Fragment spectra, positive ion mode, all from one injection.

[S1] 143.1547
> 62.9295  105
> 72.0811  458 <C4H10N+ (C4H9N lost)>
> 79.0181  108
> 84.9599  298
> 85.0762  89 <C4H9N2+ (C4H10 lost)>
> 86.0965  68 <C5H12N+ (C3H7N lost)>
> 88.0232  57
> 98.0601  59
> 98.0966  153 <C6H12N+ (C2H7N lost)>
> 100.1122  999 <C6H14N+ (C2H5N lost)>
> 101.1157  51
> 102.9704  75
> 103.9558  137
> 113.1075  59 <C6H13N2+ (C2H6 lost)>
> 114.1154  806
> 115.1188  53
> 116.9721  62
> 120.0239  45
> 121.9664  680
> 143.1547  207 <C8H19N2+ (precursor)>
ID: C8H19N2+; most likely C8H18N2 as [M+H]+. No structure assigned. (p = 0.81). Observed at 5.0 min.

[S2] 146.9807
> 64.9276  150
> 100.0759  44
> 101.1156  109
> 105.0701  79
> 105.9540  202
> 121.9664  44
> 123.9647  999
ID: Reads as inorganic or metal-containing ion. (p = 0.80). Observed at 5.0 min.

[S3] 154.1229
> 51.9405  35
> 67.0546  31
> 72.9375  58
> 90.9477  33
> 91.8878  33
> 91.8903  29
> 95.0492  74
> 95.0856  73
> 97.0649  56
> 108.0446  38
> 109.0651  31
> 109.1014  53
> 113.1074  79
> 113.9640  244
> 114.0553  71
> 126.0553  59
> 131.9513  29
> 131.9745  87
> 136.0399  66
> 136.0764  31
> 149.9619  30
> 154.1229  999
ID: C9H16NO+; most likely C9H15NO as [M+H]+. No structure assigned. Observed at 4.7 min.

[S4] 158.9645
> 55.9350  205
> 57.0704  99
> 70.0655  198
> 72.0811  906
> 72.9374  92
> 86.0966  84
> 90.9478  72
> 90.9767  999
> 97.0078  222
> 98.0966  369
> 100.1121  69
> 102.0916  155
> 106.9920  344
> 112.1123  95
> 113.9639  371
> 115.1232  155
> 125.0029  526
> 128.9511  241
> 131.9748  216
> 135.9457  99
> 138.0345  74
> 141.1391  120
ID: Unknown. Observed at 4.6 min.

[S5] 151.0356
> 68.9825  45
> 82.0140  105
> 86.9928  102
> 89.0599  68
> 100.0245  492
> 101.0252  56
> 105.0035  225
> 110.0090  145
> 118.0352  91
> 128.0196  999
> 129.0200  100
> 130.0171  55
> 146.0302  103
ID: Likely magnesium adduct ion: MgC5H7N2O2+. (p = 0.79). Observed at 4.8 min.

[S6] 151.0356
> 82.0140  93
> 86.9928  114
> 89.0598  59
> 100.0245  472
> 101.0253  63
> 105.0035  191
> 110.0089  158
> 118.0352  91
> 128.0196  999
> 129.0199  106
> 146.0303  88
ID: Likely magnesium adduct ion: MgC5H7N2O2+. (p = 0.79). Observed at 4.7 min.

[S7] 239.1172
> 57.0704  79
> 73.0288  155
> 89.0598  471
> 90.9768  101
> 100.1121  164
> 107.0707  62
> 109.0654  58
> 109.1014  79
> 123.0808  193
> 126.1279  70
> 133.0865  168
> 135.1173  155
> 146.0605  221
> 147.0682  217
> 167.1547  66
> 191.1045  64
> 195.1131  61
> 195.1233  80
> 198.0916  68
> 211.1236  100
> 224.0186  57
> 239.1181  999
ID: Ion formula probably C15H15N2O+. The call may need more than this one scan. Observed at 4.7 min.

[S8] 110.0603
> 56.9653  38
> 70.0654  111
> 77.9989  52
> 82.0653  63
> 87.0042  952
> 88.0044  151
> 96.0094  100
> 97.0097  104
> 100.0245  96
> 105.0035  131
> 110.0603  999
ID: Ion formula probably C6H8NO+. The call may need more than this one scan. Some main peaks are unassigned, so the spectrum may be mixed. Observed at 4.5 min.

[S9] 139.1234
> 56.9653  27
> 70.0655  74 <C4H8N+ (C4H7N lost)>
> 72.9374  22
> 74.0967  192 <C4H12N+ (C4H3N lost)>
> 81.0337  15
> 91.8902  13
> 95.0856  12 <C7H11+ (CH4N2 lost)>
> 96.0809  25 <C6H10N+ (C2H5N lost)>
> 97.0762  51 <C5H9N2+ (C3H6 lost)>
> 98.0602  16
> 98.0966  93 <C6H12N+ (C2H3N lost)>
> 111.0919  62 <C6H11N2+ (C2H4 lost)>
> 111.9687  17
> 113.9640  29
> 116.9721  56
> 121.0399  17
> 122.0602  13
> 124.1125  21
> 125.1075  15 <C7H13N2+ (CH2 lost)>
> 126.0553  12
> 131.9745  15
> 139.1234  999 <C8H15N2+ (precursor)>
ID: Ion formula probably C8H15N2+. A better scan would help confirm this. (p = 0.85). Observed at 4.9 min.

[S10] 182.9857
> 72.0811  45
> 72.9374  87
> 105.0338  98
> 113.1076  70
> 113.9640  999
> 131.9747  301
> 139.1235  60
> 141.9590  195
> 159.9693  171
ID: Reads as inorganic or metal-containing ion. (p = 0.80). Observed at 4.8 min.

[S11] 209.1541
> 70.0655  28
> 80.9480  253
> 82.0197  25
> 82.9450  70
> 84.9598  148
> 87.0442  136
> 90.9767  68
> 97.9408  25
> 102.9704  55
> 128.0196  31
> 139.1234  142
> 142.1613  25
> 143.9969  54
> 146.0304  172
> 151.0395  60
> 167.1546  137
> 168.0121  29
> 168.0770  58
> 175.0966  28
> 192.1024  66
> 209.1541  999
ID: Low-mass fragments fit 167.1546 C10H19N2+, 139.1234 C8H15N2+, 87.0442 C4H7O2+. Observed at 5.0 min.

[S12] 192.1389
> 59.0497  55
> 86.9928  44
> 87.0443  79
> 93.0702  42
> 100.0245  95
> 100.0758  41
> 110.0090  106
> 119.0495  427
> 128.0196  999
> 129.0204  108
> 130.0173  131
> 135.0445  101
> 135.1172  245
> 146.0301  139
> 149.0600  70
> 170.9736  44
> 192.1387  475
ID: Ion formula probably C12H18NO+. Some main peaks are unassigned, so the spectrum may be mixed. Observed at 4.7 min.

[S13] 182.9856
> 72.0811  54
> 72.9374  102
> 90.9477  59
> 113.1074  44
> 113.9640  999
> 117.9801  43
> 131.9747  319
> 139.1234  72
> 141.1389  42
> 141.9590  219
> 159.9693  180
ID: Reads as inorganic or metal-containing ion. (p = 0.80). Observed at 5.0 min.

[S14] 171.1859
> 72.0447  60
> 72.0811  86 <C4H10N+ (C6H13N lost)>
> 86.0966  74 <C5H12N+ (C5H11N lost)>
> 88.9527  67
> 89.0711  78
> 100.1122  999 <C6H14N+ (C4H9N lost)>
> 101.1156  64
> 113.1075  177 <C6H13N2+ (C4H10 lost)>
> 128.1436  63 <C8H18N+ (C2H5N lost)>
> 142.1469  651
> 143.1502  54
> 171.1858  178 <C10H23N2+ (precursor)>
ID: C10H23N2+; most likely C10H22N2 as [M+H]+. No structure assigned. (p = 0.89). Observed at 4.7 min.
Structure candidates for C10H22N2 [M+H]+, most likely first: N,N,N',N'-tetraethylethene-1,2-diamine, CCN(C=CN(CC)CC)CC, p=0.17; not listed, p=0.83

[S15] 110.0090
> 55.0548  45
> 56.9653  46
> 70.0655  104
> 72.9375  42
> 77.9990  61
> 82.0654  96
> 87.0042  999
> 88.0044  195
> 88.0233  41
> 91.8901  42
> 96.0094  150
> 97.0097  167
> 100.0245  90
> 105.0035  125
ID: Likely magnesium adduct ion: MgC3H4NO2+. (p = 0.94). Observed at 4.8 min.

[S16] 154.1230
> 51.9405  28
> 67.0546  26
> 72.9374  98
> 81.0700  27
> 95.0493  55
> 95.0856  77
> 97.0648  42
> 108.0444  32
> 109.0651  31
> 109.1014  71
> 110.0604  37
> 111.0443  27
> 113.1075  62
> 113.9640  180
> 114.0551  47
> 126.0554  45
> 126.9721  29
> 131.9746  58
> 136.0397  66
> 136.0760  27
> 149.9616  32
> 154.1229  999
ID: C9H16NO+; most likely C9H15NO as [M+H]+. No structure assigned. Observed at 4.9 min.

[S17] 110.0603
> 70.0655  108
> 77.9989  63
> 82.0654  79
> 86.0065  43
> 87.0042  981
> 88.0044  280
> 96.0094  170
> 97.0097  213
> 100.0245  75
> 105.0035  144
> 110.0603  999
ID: Ion formula probably C6H8NO+. The call may need more than this one scan. Some main peaks are unassigned, so the spectrum may be mixed. Observed at 5.0 min.

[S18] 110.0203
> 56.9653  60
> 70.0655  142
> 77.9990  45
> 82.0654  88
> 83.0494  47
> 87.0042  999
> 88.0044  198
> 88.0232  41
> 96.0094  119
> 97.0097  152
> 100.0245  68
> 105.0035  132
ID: Likely magnesium adduct ion: MgC2H4N3O+. (p = 0.91). Observed at 4.9 min.

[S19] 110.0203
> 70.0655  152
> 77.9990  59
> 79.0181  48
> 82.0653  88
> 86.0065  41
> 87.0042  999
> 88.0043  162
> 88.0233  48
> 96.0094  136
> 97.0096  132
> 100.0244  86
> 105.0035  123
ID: Likely magnesium adduct ion: MgC2H4N3O+. (p = 0.91). Observed at 4.7 min.

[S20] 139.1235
> 56.9653  35
> 70.0656  45 <C4H8N+ (C4H7N lost)>
> 72.0811  15 <C4H10N+ (C4H5N lost)>
> 72.9374  17
> 74.0968  155 <C4H12N+ (C4H3N lost)>
> 96.0809  33 <C6H10N+ (C2H5N lost)>
> 97.0650  12
> 97.0762  46 <C5H9N2+ (C3H6 lost)>
> 98.0602  18
> 98.0966  89 <C6H12N+ (C2H3N lost)>
> 111.0918  53 <C6H11N2+ (C2H4 lost)>
> 111.9684  23
> 112.0394  13
> 113.9640  41
> 114.0892  13
> 116.9722  48
> 121.0400  22
> 122.0604  21
> 124.1125  27
> 125.1076  14 <C7H13N2+ (CH2 lost)>
> 131.9746  15
> 139.1234  999 <C8H15N2+ (precursor)>
ID: Ion formula probably C8H15N2+. A better scan would help confirm this. (p = 0.84). Observed at 4.6 min.

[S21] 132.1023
> 69.0702  45 <C5H9+ (CH5NO2 lost)>
> 72.0811  177 <C4H10N+ (C2H4O2 lost)>
> 86.0966  999 <C5H12N+ (CH2O2 lost)>
> 87.1000  81
> 88.0044  140
> 88.0758  58 <C4H10NO+ (C2H4O lost)>
> 97.0096  60
> 98.0074  54
> 115.9642  43
> 132.1023  66 <C6H14NO2+ (precursor)>
ID: Tentatively Leucine, CC(C)CC(N)C(=O)O or a related isomer (C6H13NO2, [M+H]+). (p = 0.69). Observed at 4.9 min.
Structure candidates for C6H13NO2 [M+H]+, most likely first: Leucine, CC(C)CC(N)C(=O)O, p=0.69; Isoleucine, CCC(C)C(N)C(=O)O, p=0.05; not listed, p=0.26

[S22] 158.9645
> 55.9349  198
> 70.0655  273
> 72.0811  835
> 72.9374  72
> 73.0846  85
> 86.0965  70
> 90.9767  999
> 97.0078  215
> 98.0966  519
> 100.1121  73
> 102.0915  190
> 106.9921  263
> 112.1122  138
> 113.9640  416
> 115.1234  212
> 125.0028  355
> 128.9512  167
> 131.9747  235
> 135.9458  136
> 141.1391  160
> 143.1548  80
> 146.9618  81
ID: Reads as inorganic or metal-containing ion. A better scan would help confirm this. (p = 0.78). Observed at 5.0 min.

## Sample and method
Organism: Homo sapiens
MS platform: Q Exactive
Preparation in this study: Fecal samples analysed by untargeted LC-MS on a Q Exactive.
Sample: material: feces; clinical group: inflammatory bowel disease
Data set: IBD Stool Samples Metabolomics
Tags: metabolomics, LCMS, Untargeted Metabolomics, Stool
